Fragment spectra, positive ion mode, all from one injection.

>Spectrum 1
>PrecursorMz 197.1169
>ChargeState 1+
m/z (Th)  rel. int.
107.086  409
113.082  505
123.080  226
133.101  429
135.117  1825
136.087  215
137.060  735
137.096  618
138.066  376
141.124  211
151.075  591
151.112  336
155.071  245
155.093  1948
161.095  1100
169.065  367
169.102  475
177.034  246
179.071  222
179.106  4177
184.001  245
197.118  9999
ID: Neutral losses: H2O to 179.106, 2 H2O to 161.095, C2H6O to 151.075, C2H4O2 to 137.096. [M+H]+ of C11H16O3, probably Loliolide, CC1(C)CC(O)CC2(C)OC(=O)C=C12. Retention 15.0 min.
Chance of each structure for C11H16O3 [M+H]+: 81% Loliolide, CC1(C)CC(O)CC2(C)OC(=O)C=C12 | 19% not listed

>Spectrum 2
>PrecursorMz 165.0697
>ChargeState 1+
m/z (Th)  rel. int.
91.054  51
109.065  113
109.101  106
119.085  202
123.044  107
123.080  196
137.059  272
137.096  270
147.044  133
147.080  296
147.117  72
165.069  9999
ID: Unknown. Retention 15.1 min.

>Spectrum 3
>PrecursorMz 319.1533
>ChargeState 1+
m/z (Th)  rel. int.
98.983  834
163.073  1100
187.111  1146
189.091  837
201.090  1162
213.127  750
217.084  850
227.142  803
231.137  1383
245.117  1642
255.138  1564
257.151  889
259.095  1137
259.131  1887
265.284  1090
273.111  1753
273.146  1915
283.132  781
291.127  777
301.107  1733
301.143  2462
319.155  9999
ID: Neutral losses: H2O to 301.143, CH2O2 to 273.146, C2H6O to 273.111, C2H4O2 to 259.131. Likely formula C18H22O5 ([M+H]+, ion C18H23O5+). Retention 15.5 min.
Chance of each structure for C18H22O5 [M+H]+: 18% Laurycolactone A, CC1=CC(=O)C2(C)C1CC(=O)C1(C)C3C(=O)OC(C3C)C(O)C21 | 4% 3-hydroxy-5,17-dioxo-4,5-secoestra-2,10-diene-3-oic acid, CC12CCC3C(=CC=C(O)C(=O)O)C(=O)CCC3C1CCC2=O | 4% COC1=C2C(C)(C)C3OC2(CC3=O)C(O)C2=C(CCCC2)C1=O | 74% not listed

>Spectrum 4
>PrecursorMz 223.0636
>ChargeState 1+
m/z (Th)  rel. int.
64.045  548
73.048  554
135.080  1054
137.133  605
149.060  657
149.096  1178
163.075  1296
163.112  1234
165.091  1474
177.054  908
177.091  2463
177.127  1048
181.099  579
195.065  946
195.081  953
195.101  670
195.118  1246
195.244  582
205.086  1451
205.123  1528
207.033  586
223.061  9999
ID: Probably not a sample metabolite as such: calcium adduct ion, CaC10H15O3+. Retention 15.5 min.

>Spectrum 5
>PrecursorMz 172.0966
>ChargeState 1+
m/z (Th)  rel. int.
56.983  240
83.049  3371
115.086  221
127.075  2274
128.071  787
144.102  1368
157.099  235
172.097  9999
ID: Neutral losses: CO to 144.102, CH3NO to 127.075. Likely formula C8H13NO3 ([M+H]+, ion C8H14NO3+). Retention 15.7 min.
Chance of each structure for C8H13NO3 [M+H]+: 22% 1,4-dioxa-8-azaspiro[4.5]decane-8-carbaldehyde, O=CN1CCC2(CC1)OCCO2 | 7% 1,4-dioxa-9-azaspiro[4.5]decane-9-carbaldehyde, O=CN1CCCC2(C1)OCCO2 | 71% not listed

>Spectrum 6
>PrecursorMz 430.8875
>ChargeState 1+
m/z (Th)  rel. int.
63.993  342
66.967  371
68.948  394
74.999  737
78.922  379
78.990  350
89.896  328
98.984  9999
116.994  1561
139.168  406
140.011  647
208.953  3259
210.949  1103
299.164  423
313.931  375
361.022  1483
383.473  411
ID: Likely inorganic or metal-containing ion. Retention 15.9 min.

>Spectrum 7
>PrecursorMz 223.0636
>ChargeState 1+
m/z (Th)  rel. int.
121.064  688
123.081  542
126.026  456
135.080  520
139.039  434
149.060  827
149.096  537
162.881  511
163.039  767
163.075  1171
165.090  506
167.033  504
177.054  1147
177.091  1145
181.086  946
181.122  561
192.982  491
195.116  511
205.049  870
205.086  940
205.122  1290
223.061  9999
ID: Probably not a sample metabolite as such: calcium adduct ion, CaC10H15O3+. Retention 15.9 min.

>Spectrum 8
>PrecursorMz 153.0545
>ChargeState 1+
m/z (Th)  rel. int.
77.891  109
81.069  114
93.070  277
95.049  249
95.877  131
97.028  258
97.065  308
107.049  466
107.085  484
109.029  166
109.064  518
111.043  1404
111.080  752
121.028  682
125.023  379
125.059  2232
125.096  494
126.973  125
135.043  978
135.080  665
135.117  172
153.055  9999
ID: Neutral losses: H2O to 135.043, CO to 125.059, CH4O to 121.028, C2H2O to 111.043. Likely formula C8H8O3 ([M+H]+, ion C8H9O3+). Retention 16.0 min.

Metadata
Source given for the study: environmental samples
Mass spectrometer: LTQ Orbitrap Elite
Study design: Marine dissolved organic matter was collected from a pier over a diel cycle in 2022 and profiled by non-targeted LC-MS/MS in positive mode.
Run details: setting: coastal pier, diel sampling; method: positive mode DDA LC-MS/MS, LTQ Orbitrap Elite; extract: PPL solid-phase extraction; material: seawater dissolved organic matter
Study: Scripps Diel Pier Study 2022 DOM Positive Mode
